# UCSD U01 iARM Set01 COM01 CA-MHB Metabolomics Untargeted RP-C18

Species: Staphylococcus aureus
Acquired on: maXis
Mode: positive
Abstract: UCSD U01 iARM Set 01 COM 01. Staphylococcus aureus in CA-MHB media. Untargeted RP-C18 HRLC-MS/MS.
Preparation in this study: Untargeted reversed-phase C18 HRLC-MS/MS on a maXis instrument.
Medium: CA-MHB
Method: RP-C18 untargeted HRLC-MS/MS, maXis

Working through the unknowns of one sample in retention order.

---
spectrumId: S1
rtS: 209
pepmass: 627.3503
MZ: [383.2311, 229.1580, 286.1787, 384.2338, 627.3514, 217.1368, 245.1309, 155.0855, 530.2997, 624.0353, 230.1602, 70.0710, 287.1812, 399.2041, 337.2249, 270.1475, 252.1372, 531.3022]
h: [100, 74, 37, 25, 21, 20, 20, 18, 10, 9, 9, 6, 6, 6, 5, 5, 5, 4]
assignment: [null, "C16H21O+", null, null, "C32H47N6O7+ precursor", null, "C19H17+", "C12H11+", "C27H40N5O6+ loss of C5H7NO", null, null, null, null, "C21H27N4O4+", null, null, null, null]
Assignment: Likely Isoleucine, L-prolyl-phenylalanyl-prolylglycyl-prolyl-, CCC(C)C(NC(=O)C1CCCN1C(=O)CNC(=O)C1CCCN1C(=O)C(Cc1ccccc1)NC(=O)C1CCCN1)C(=O)O or a close isomer (C32H46N6O7, [M+H]+). Class: Polypeptides.
Possible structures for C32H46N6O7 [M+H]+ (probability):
  Isoleucine, L-prolyl-phenylalanyl-prolylglycyl-prolyl-, CCC(C)C(NC(=O)C1CCCN1C(=O)CNC(=O)C1CCCN1C(=O)C(Cc1ccccc1)NC(=O)C1CCCN1)C(=O)O 70%
  CC(C)CC(NC(=O)C1CCCN1C(=O)CNC(=O)C1CCCN1C(=O)C(Cc1ccccc1)NC(=O)C1CCCN1)C(=O)O (in silico) 3%
  other 27%

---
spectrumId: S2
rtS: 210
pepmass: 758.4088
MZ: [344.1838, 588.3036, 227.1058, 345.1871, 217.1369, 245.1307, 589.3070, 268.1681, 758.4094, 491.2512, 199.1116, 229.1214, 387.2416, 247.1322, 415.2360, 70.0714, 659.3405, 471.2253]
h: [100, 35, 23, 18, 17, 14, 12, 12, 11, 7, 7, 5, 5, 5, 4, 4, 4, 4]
assignment: [null, null, null, null, null, "C19H17+", null, null, "C37H56N7O10+ precursor", null, "C14H15O+", null, null, null, null, null, null, null]
Assignment: C37H56N7O10+; most likely C37H55N7O10 as [M+H]+. No structure assigned. Class: Carboxylic acids and derivatives.
Possible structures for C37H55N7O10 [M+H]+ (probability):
  CC(NC(=O)C(N)C(C)C)C(=O)N1CCCC1C(=O)NC(Cc1ccccc1)C(=O)N1CCCC1C(=O)NC(CCC(=O)O)C(=O)NC(C(=O)O)C(C)C (in silico) 22%
  other 78%

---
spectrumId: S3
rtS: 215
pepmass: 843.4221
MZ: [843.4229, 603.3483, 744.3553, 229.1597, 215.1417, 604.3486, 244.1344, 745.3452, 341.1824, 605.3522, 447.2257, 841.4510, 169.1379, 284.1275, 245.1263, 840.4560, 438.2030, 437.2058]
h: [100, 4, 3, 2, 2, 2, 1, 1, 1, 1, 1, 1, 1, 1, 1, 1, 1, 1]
assignment: ["C38H60N8NaO12+ precursor", null, null, "C16H21O+", null, null, "C15H18NO2+", null, null, null, null, null, null, null, null, null, null, null]
Assignment: C38H60N8NaO12+; most likely C38H60N8O12 as [M+Na]+. No structure assigned. Another ion of the same compound would help confirm this.
